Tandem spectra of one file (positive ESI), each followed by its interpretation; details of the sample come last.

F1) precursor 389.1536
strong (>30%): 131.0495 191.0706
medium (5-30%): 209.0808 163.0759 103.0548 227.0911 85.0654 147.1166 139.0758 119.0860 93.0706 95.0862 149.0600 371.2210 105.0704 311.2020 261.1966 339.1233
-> Formula candidates: C20H25N2O4S+ (score 0.32, explains 84%). Low-mass fragments fit 147.1166 C11H15+, 119.0860 C9H11+, 105.0704 C8H9+, 103.0548 C8H7+, 95.0862 C7H11+, 93.0706 C7H9+, 85.0654 C5H9O+. Elutes at 5.4 min.

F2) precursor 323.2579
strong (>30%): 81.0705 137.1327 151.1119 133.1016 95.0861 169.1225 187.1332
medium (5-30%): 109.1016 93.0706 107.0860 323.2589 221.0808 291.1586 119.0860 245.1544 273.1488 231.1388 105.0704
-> Ion C20H35O3+, likely [M+H]+ of C20H34O3; structure open. Likely class: Prenol lipids. Elutes at 5.5 min.
Peak formulas, by exact mass: 81.0705 C6H9+; 93.0706 C7H9+; 95.0861 C7H11+; 105.0704 C8H9+; 107.0860 C8H11+; 109.1016 C8H13+; 119.0860 C9H11+; 133.1016 C10H13+ loss of C10H22O3; 137.1327 C10H17+ loss of C10H18O3; 151.1119 C10H15O+ loss of C10H20O2; 169.1225 C10H17O2+ loss of C10H18O; 187.1332 C10H19O3+ loss of C10H16; 323.2589 precursor

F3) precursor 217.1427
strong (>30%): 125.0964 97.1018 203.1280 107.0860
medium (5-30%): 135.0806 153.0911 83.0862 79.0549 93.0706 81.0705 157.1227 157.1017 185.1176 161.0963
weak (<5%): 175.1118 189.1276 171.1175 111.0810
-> Likely Dimethyl azelate, COC(=O)CCCCCCCC(=O)OC (C11H20O4, [M+H]+). Likely class: Fatty Acyls. Elutes at 5.2 min.
Peak formulas, by exact mass: 79.0549 C6H7+ loss of C5H14O4; 81.0705 C6H9+ loss of C5H12O4; 83.0862 C6H11+ loss of C5H10O4; 93.0706 C7H9+ loss of C4H12O4; 97.1018 C7H13+ loss of C4H8O4; 107.0860 C8H11+ loss of C3H10O4; 125.0964 C8H13O+ loss of C3H8O3; 135.0806 C9H11O+ loss of C2H10O3; 153.0911 C9H13O2+ loss of C2H8O2; 157.1227 C9H17O2+ (piece *CCCCCCCC(=O)OC); 185.1176 C10H17O3+ loss of CH4O; 203.1280 C10H19O4+ loss of CH2
Ranked candidates for C11H20O4 [M+H]+: Dimethyl azelate, COC(=O)CCCCCCCC(=O)OC (70%); 10-Methoxy-10-oxodecanoic acid, COC(=O)CCCCCCCCC(=O)O (4%); other (26%)

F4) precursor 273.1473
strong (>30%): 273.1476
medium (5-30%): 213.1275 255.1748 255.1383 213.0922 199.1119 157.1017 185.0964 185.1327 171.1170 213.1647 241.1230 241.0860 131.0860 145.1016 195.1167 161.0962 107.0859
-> Ion C15H22NaO3+, likely [M+Na]+ of C15H22O3; structure open. Another ion of the same compound would help confirm this. Elutes at 5.3 min.
Peak formulas, by exact mass: 107.0859 C8H11+ loss of C7H11NaO3; 131.0860 C10H11+ loss of C5H11NaO3; 145.1016 C11H13+ loss of C4H9NaO3; 157.1017 C12H13+ loss of C3H9NaO3; 161.0962 C11H13O+ loss of C4H9NaO2; 171.1170 C13H15+ loss of C2H7NaO3; 185.0964 C13H13O+ loss of C2H9NaO2; 185.1327 C14H17+ loss of CH5NaO3; 195.1167 C15H15+ loss of H7NaO3; 199.1119 C14H15O+ loss of CH7NaO2; 213.1275 C15H17O+ loss of H5NaO2; 273.1476 precursor

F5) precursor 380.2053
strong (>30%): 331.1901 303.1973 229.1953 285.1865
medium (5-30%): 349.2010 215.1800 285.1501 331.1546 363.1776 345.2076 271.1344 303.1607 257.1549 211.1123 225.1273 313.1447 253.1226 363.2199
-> Formula candidates: C20H30NO6+ (score 0.49, explains 76%). Elutes at 5.1 min.

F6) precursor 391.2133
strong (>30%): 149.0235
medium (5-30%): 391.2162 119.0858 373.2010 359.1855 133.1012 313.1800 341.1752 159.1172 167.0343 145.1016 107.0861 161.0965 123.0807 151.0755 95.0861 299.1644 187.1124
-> Ion C22H31O6+, likely [M+H]+ of C22H30O6; structure open. Elutes at 5.1 min.
Peak formulas, by exact mass: 95.0861 C7H11+; 107.0861 C8H11+; 119.0858 C9H11+; 123.0807 C8H11O+; 133.1012 C10H13+; 145.1016 C11H13+; 149.0235 C8H5O3+; 151.0755 C9H11O2+; 159.1172 C12H15+; 161.0965 C11H13O+; 167.0343 C8H7O4+; 187.1124 C13H15O+; 299.1644 C19H23O3+ loss of C3H8O3; 313.1800 C20H25O3+ loss of C2H6O3; 341.1752 C21H25O4+ loss of CH6O2; 359.1855 C21H27O5+ loss of CH4O; 373.2010 C22H29O5+ loss of H2O; 391.2162 precursor

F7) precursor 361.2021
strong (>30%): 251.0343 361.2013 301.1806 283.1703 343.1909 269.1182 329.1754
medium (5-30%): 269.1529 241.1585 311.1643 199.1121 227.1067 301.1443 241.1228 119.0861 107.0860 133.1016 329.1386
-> Tentative composition C21H29O5+. Elutes at 5.2 min.
Peak formulas, by exact mass: 107.0860 C8H11+; 119.0861 C9H11+; 133.1016 C10H13+; 199.1121 C14H15O+ loss of C7H14O4; 227.1067 C15H15O2+ loss of C6H14O3; 241.1228 C16H17O2+ loss of C5H12O3; 241.1585 C17H21O+ loss of C4H8O4; 283.1703 C19H23O2+ loss of C2H6O3; 301.1443 C18H21O4+ loss of C3H8O; 301.1806 C19H25O3+ loss of C2H4O2; 311.1643 C20H23O3+ loss of CH6O2; 329.1754 C20H25O4+ loss of CH4O; 343.1909 C21H27O4+ loss of H2O; 361.2013 precursor

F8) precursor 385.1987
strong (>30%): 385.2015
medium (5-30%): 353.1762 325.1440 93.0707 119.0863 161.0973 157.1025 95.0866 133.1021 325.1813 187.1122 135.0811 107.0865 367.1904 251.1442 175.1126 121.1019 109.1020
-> Tentative composition C21H30NaO5+. Elutes at 5.2 min.
Peak formulas, by exact mass: 93.0707 C7H9+; 95.0866 C7H11+; 107.0865 C8H11+; 109.1020 C8H13+; 119.0863 C9H11+; 121.1019 C9H13+; 133.1021 C10H13+; 135.0811 C9H11O+; 157.1025 C12H13+; 161.0973 C11H13O+; 175.1126 C12H15O+; 187.1122 C13H15O+ loss of C8H15NaO4; 251.1442 C18H19O+ loss of C3H11NaO4; 325.1813 C21H25O3+ loss of H5NaO2; 367.1904 C21H28NaO4+ loss of H2O; 385.2015 precursor
Ranked candidates for C21H30O5 [M+Na]+: Hydrocortisone, CC12CCC(=O)C=C1CCC1C2C(O)CC2(C)C1CCC2(O)C(=O)CO (10%); other (90%)

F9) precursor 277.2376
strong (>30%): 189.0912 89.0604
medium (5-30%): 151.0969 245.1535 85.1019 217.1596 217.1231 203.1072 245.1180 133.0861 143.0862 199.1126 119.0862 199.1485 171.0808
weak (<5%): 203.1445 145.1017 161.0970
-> Ion formula C15H33O4+; adduct and structure open. Much of the strong signal is not assigned to this ion. Elutes at 5.7 min.

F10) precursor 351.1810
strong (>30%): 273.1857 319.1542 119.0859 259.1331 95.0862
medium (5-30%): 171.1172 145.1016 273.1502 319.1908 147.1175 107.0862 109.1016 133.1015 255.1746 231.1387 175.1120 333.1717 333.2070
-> Ion C19H27O6+, likely [M+H]+ of C19H26O6; structure open. A better scan would help confirm this. Elutes at 5.2 min.
Peak formulas, by exact mass: 95.0862 C7H11+; 107.0862 C8H11+; 109.1016 C8H13+; 119.0859 C9H11+; 133.1015 C10H13+; 145.1016 C11H13+; 147.1175 C11H15+; 171.1172 C13H15+ loss of C6H12O6; 175.1120 C12H15O+ loss of C7H12O5; 231.1387 C15H19O2+ loss of C4H8O4; 255.1746 C18H23O+ loss of CH4O5; 259.1331 C16H19O3+ loss of C3H8O3; 273.1502 C17H21O3+ loss of C2H6O3; 273.1857 C18H25O2+ loss of CH2O4; 319.1542 C18H23O5+ loss of CH4O; 333.1717 C19H25O5+ loss of H2O

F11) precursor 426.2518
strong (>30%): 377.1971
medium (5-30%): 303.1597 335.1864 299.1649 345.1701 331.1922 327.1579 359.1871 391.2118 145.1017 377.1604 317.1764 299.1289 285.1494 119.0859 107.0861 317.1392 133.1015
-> Low-mass fragments fit 145.1017 C11H13+, 133.1015 C10H13+, 119.0859 C9H11+, 107.0861 C8H11+. Elutes at 5.1 min.

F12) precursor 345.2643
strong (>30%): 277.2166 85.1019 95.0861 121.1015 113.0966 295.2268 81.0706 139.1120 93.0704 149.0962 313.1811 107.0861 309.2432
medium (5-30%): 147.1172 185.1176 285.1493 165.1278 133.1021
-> Tentatively the lipid FA 18:1;O3 methyl ester (C19H36O5, [M+H]+). Elutes at 5.3 min.
Peak formulas, by exact mass: 81.0706 C6H9+; 85.1019 C6H13+; 93.0704 C7H9+; 95.0861 C7H11+; 107.0861 C8H11+; 113.0966 C7H13O+; 121.1015 C9H13+; 133.1021 C10H13+; 139.1120 C9H15O+; 147.1172 C11H15+ loss of C8H22O5; 149.0962 C10H13O+ loss of C9H24O4; 165.1278 C11H17O+ loss of C8H20O4; 185.1176 C10H17O3+ loss of C9H20O2; 277.2166 C18H29O2+ loss of CH8O3; 295.2268 C18H31O3+ loss of CH6O2; 309.2432 C19H33O3+ loss of 2 H2O

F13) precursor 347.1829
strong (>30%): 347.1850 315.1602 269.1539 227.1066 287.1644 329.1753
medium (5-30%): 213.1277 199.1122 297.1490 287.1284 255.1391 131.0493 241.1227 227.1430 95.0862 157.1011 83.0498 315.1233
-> Tentative composition C20H27O5+. Elutes at 5.1 min.
Peak formulas, by exact mass: 83.0498 C5H7O+; 95.0862 C7H11+; 131.0493 C9H7O+; 157.1011 C12H13+ loss of C8H14O5; 199.1122 C14H15O+ loss of C6H12O4; 213.1277 C15H17O+ loss of C5H10O4; 227.1066 C15H15O2+ loss of C5H12O3; 227.1430 C16H19O+ loss of C4H8O4; 241.1227 C16H17O2+ loss of C4H10O3; 255.1391 C17H19O2+ loss of C3H8O3; 269.1539 C18H21O2+ loss of C2H6O3; 287.1284 C17H19O4+ loss of C3H8O; 287.1644 C18H23O3+ loss of C2H4O2; 297.1490 C19H21O3+ loss of CH6O2; 315.1602 C19H23O4+ loss of CH4O; 329.1753 C20H25O4+ loss of H2O; 347.1850 precursor

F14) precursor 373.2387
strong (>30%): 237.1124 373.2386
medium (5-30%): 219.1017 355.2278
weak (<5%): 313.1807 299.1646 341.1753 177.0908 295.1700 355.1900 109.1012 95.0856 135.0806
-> Tentative composition C23H33O4+. Elutes at 5.3 min.
Peak formulas, by exact mass: 219.1017 C13H15O3+ loss of C10H18O; 237.1124 C13H17O4+ loss of C10H16; 355.2278 C23H31O3+ loss of H2O; 373.2386 precursor

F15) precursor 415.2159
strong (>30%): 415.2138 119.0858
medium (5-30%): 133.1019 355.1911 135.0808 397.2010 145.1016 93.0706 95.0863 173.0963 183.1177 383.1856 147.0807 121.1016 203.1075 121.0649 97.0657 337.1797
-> Low-mass fragments fit 145.1016 C11H13+, 133.1019 C10H13+, 121.1016 C9H13+, 119.0858 C9H11+, 97.0657 C6H9O+, 95.0863 C7H11+, 93.0706 C7H9+. Elutes at 5.1 min.

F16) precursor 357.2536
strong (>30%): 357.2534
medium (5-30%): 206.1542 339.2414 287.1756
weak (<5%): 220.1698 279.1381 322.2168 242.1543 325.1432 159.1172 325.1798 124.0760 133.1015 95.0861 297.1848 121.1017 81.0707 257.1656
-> Losses from the precursor: H2O + NH3 to 322.2168. Low-mass fragments fit 159.1172 C12H15+, 133.1015 C10H13+, 124.0760 C7H10NO+, 121.1017 C9H13+, 95.0861 C7H11+, 81.0707 C6H9+. Elutes at 5.6 min.

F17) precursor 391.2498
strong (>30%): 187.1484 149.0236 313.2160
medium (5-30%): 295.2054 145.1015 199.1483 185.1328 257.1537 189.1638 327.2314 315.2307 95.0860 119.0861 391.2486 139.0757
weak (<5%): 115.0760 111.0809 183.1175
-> Tentative composition C23H35O5+. A better scan would help confirm this. Elutes at 5.6 min.
Peak formulas, by exact mass: 95.0860 C7H11+; 111.0809 C7H11O+; 115.0760 C6H11O2+; 119.0861 C9H11+; 139.0757 C8H11O2+; 145.1015 C11H13+; 149.0236 C8H5O3+; 183.1175 C14H15+; 185.1328 C14H17+; 187.1484 C14H19+; 189.1638 C14H21+; 199.1483 C15H19+ loss of C8H16O5; 257.1537 C17H21O2+ loss of C6H14O3; 295.2054 C21H27O+ loss of C2H8O4; 313.2160 C21H29O2+ loss of C2H6O3; 327.2314 C22H31O2+ loss of CH2O2 + H2O; 391.2486 precursor

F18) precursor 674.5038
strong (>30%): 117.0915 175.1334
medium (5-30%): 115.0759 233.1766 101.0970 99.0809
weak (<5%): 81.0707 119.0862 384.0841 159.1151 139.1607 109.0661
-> Likely PPG (11), CC(O)COC(C)COC(C)COC(C)COC(C)COC(C)COC(C)COC(C)COC(C)COC(C)COC(C)CO (C33H68O12, [M+NH4]+). Likely class: Organooxygen compounds. Elutes at 5.2 min.
Peak formulas, by exact mass: 81.0707 C6H9+; 99.0809 C6H11O+; 101.0970 C6H13O+; 115.0759 C6H11O2+; 117.0915 C6H13O2+; 119.0862 C9H11+; 175.1334 C9H19O3+; 233.1766 C12H25O4+
Ranked candidates for C33H68O12 [M+NH4]+: PPG (11), CC(O)COC(C)COC(C)COC(C)COC(C)COC(C)COC(C)COC(C)COC(C)COC(C)COC(C)CO (70%); other (30%)

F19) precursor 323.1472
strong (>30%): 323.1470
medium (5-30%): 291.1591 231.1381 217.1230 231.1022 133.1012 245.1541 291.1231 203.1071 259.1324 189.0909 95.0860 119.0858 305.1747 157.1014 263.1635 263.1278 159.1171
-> Tentative composition C15H24NaO6+. A better scan would help confirm this. Elutes at 5.2 min.
Peak formulas, by exact mass: 95.0860 C7H11+; 119.0858 C9H11+; 133.1012 C10H13+ loss of C5H11NaO6; 157.1014 C12H13+ loss of C3H11NaO6; 159.1171 C12H15+ loss of C3H9NaO6; 189.0909 C12H13O2+ loss of C3H11NaO4; 203.1071 C13H15O2+ loss of C2H9NaO4; 217.1230 C14H17O2+ loss of CH7NaO4; 231.1022 C14H15O3+ loss of CH9NaO3; 231.1381 C15H19O2+ loss of H5NaO4; 259.1324 C14H20NaO3+ loss of CH2O2 + H2O; 263.1278 C15H19O4+ loss of H5NaO2; 323.1470 precursor

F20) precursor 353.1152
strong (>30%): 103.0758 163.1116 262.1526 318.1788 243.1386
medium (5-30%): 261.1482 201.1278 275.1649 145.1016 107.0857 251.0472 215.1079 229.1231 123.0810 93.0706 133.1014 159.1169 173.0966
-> Tentative composition C17H22O6P+. Likely class: Organic phosphoric acids and derivatives. A better scan would help confirm this. Elutes at 5.1 min.
Peak formulas, by exact mass: 93.0706 C7H9+; 103.0758 C5H11O2+; 107.0857 C8H11+; 123.0810 C8H11O+; 133.1014 C10H13+; 145.1016 C11H13+; 159.1169 C12H15+ loss of C5H7O6P; 163.1116 C11H15O+ loss of C6H7O5P; 173.0966 C12H13O+ loss of C5H9O5P; 201.1278 C14H17O+ loss of C3H5O5P; 215.1079 C14H15O2+ loss of C3H7O4P; 229.1231 C15H17O2+ loss of C2H5O4P; 243.1386 C16H19O2+ loss of CH3O4P; 251.0472 C12H12O4P+ loss of C5H10O2; 261.1482 C16H21O3+ loss of CHO3P
Ranked candidates for C17H21O6P [M+H]+: COCCOCCOP(=O)(Oc1ccccc1)Oc1ccccc1 (in silico) (12%); other (88%)

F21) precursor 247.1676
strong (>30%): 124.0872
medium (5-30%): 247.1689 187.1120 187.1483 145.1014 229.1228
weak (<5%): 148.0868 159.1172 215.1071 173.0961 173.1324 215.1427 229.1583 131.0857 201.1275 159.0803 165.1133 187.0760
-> Ion formula C16H23O2+; adduct and structure open. Elutes at 5.1 min.

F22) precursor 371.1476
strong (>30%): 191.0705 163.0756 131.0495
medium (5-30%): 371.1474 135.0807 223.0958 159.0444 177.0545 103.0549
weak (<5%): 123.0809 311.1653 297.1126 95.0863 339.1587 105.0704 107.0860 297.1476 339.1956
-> Tentative composition C19H24NaO6+. Another ion of the same compound would help confirm this. Elutes at 5.4 min.
Peak formulas, by exact mass: 103.0549 C8H7+; 123.0809 C8H11O+; 131.0495 C9H7O+; 135.0807 C9H11O+; 159.0444 C10H7O2+; 163.0756 C10H11O2+; 177.0545 C10H9O3+ loss of C9H15NaO3; 191.0705 C11H11O3+ loss of C8H13NaO3; 223.0958 C10H16NaO4+ loss of C9H8O2; 371.1474 precursor

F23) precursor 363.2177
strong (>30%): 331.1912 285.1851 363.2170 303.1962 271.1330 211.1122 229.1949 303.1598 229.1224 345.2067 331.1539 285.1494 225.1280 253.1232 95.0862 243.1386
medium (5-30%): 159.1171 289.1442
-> Ion C21H31O5+, likely [M+H]+ of C21H30O5; structure open. Elutes at 5.1 min.
Peak formulas, by exact mass: 95.0862 C7H11+; 159.1171 C12H15+; 229.1224 C15H17O2+ loss of C6H14O3; 229.1949 C17H25+ loss of C4H6O5; 243.1386 C16H19O2+ loss of C5H12O3; 285.1494 C18H21O3+ loss of C3H10O2; 285.1851 C19H25O2+ loss of C2H6O3; 289.1442 C17H21O4+ loss of C4H10O; 303.1598 C18H23O4+ loss of C3H8O; 303.1962 C19H27O3+ loss of C2H4O2; 331.1912 C20H27O4+ loss of CH4O; 345.2067 C21H29O4+ loss of H2O; 363.2170 precursor

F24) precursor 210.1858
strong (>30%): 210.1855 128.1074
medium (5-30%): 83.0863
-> Ion C13H24NO+, likely [M+H]+ of C13H23NO; structure open. Elutes at 5.5 min.
Peak formulas, by exact mass: 83.0863 C6H11+ loss of C7H13NO; 128.1074 C7H14NO+ loss of C6H10; 210.1855 precursor

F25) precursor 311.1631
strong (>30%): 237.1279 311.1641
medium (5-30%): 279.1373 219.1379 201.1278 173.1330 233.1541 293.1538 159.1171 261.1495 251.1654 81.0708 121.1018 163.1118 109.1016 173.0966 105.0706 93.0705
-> Tentative composition C20H23O3+. Elutes at 5.4 min.
Peak formulas, by exact mass: 81.0708 C6H9+; 93.0705 C7H9+; 105.0706 C8H9+; 109.1016 C8H13+; 121.1018 C9H13+ loss of C11H10O3; 159.1171 C12H15+ loss of C8H8O3; 163.1118 C11H15O+ loss of C9H8O2; 173.0966 C12H13O+ loss of C8H10O2; 173.1330 C13H17+ loss of C7H6O3; 201.1278 C14H17O+ loss of C6H6O2; 219.1379 C14H19O2+ loss of C6H4O; 237.1279 C17H17O+ loss of C3H6O2; 261.1495 C16H21O3+ loss of C4H2; 293.1538 C20H21O2+ loss of H2O; 311.1641 precursor

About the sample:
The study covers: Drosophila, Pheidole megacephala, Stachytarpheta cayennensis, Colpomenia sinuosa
Acquired on: Q Exactive
Extract: methanol (100%)
Material: seawater dissolved organic matter
Latitude and longitude as deposited: 21.62 N, 158.01 W
Method: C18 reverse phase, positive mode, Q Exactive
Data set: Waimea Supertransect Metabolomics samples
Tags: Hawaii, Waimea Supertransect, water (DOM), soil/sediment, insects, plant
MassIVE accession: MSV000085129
